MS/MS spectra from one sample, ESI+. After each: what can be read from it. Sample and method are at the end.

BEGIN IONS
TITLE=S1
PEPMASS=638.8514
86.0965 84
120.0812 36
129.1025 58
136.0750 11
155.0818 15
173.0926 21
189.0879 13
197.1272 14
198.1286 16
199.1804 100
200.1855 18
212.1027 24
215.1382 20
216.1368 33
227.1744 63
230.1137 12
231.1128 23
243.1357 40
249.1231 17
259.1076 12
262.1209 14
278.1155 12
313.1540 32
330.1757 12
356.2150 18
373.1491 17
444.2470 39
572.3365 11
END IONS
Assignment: Fragments with one fitting formula: 173.0926 C7H13N2O3+, 155.0818 C7H11N2O2+, 129.1025 C6H13N2O+, 120.0812 C8H10N+, 86.0965 C5H12N+. Often a marker: 120.0812 (phenylalanine immonium), 86.0965 (leucine or isoleucine immonium); isomers are possible. It comes off at 3.8 min.

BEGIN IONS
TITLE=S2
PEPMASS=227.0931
84.9595 5
105.0711 2
118.0643 6 C8H8N+
130.0663 3
145.0767 18 C9H9N2+ (loss of C3H2N2O)
146.0806 7
157.0723 5
172.0877 67 C10H10N3+ (loss of C2HNO)
173.0730 2
173.0875 4
184.0751 5
197.0796 5
199.0996 46
200.0864 3
200.1024 5
212.0665 2
227.0928 100 C12H11N4O+ precursor
END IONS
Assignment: Best ion formula, uncertain: C12H11N4O+. The call may need more than this one scan. Estimated probability 0.77. It comes off at 3.9 min.

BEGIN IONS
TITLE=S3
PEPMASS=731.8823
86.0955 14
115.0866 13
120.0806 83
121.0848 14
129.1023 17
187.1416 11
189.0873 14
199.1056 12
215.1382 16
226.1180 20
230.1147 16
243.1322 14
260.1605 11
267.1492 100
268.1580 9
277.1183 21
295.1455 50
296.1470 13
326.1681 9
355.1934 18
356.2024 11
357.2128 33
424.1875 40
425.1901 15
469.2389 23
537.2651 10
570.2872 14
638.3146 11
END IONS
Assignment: Fragments with one fitting formula: 129.1023 C6H13N2O+, 120.0806 C8H10N+, 115.0866 C5H11N2O+. Often a marker: 120.0806 (phenylalanine immonium); isomers are possible. It comes off at 4.0 min.

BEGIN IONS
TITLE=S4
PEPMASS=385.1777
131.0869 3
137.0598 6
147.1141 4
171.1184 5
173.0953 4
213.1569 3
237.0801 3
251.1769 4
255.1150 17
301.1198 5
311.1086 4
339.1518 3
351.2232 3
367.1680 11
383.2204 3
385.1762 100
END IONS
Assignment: Best ion formula, uncertain: C21H25N2O5+. A better scan would help confirm this. It comes off at 4.5 min.

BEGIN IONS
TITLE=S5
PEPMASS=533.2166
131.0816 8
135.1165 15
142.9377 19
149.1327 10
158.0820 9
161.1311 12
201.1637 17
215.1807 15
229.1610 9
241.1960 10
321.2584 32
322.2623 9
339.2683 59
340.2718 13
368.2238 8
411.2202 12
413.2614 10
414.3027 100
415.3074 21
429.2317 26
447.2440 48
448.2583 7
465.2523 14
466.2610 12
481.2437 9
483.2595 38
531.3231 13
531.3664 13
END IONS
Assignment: Fragments with one fitting formula: 158.0820 C7H12NO3+, 149.1327 C11H17+, 135.1165 C10H15+, 131.0816 C5H11N2O2+. It comes off at 5.1 min.

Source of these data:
Source: Acinonyx jubatus
Acquired on: maXis
Preparation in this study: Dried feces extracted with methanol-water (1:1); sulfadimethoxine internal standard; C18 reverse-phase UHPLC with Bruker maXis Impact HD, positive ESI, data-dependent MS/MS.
Sample metadata: material: feces; treatment: original diet (Special Beef); method: C18 positive ESI maXis; health: unhealthy
Project: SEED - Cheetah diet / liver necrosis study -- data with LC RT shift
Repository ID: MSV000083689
